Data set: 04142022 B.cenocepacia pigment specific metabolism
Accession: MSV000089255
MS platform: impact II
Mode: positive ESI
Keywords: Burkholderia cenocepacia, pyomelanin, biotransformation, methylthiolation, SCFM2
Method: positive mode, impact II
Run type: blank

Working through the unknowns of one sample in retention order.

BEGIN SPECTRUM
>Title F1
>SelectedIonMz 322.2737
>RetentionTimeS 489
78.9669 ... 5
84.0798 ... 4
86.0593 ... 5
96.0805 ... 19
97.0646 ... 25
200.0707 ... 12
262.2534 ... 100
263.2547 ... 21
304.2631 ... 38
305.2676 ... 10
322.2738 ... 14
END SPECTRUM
Ion formula C20H36NO2+; adduct and structure open. Another ion of the same compound would help confirm this.

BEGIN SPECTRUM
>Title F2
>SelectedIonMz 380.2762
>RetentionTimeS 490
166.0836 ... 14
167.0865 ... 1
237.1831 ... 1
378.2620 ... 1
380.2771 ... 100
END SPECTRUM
Best ion formula, uncertain: C20H39NNaO4+. (p = 0.66).
Annotated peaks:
  166.0836 = C7H13NNaO2+
  237.1831 = C15H25O2+
  380.2771 = precursor

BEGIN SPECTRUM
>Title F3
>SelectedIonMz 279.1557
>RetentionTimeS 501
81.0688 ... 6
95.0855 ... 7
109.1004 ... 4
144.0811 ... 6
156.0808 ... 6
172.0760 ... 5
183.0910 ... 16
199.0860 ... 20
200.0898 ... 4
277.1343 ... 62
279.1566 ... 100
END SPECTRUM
Best ion formula, uncertain: C14H24NaO4+. A better scan would help confirm this.

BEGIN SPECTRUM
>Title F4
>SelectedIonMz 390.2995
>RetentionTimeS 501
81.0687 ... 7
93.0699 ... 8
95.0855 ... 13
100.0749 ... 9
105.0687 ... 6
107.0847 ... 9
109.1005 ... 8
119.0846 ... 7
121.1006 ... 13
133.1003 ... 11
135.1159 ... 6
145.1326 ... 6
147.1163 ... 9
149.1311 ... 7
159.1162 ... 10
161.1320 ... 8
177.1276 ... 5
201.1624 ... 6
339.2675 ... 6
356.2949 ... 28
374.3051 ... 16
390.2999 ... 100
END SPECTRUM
Ion formula C24H40NO3+; adduct and structure open. Class: Steroids and steroid derivatives. (p = 0.99).
Structure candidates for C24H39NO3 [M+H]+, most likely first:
  0.30 CC(CCC(=O)O)C1CCC2C3CCC4CC(=NO)CCC4(C)C3CCC12C
  0.70 none of these
Annotated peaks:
  81.0687 = C6H9+
  93.0699 = C7H9+
  95.0855 = C7H11+
  100.0749 = C5H10NO+
  105.0687 = C8H9+
  107.0847 = C8H11+
  109.1005 = C8H13+
  119.0846 = C9H11+
  121.1006 = C9H13+
  133.1003 = C10H13+
  135.1159 = C10H15+
  147.1163 = C11H15+
  149.1311 = C11H17+
  159.1162 = C12H15+
  161.1320 = C12H17+
  177.1276 = C12H17O+
  201.1624 = C15H21+
  390.2999 = precursor

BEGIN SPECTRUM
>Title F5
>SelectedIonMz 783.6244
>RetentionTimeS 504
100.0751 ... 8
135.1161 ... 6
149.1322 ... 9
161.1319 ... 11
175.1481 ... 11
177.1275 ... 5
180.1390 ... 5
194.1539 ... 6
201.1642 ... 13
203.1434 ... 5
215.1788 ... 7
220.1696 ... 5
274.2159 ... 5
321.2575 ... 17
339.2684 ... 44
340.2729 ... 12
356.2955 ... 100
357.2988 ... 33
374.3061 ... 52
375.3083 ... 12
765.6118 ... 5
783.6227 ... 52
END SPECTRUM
Ion formula C48H83N2O6+; adduct and structure open.

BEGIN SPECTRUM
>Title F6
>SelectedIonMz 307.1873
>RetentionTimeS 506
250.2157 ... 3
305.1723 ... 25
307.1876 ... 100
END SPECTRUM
Best ion formula, uncertain: C16H28NaO4+.

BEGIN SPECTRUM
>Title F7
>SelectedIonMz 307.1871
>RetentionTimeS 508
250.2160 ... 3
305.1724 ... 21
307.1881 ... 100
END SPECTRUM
Best ion formula, uncertain: C16H28NaO4+.

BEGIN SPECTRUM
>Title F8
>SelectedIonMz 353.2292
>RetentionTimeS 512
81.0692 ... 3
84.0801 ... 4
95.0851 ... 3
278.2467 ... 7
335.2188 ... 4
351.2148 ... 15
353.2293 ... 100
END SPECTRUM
Losses from the precursor: H2O to 335.2188. By mass alone: 95.0851 C7H11+, 84.0801 C5H10N+, 81.0692 C6H9+.
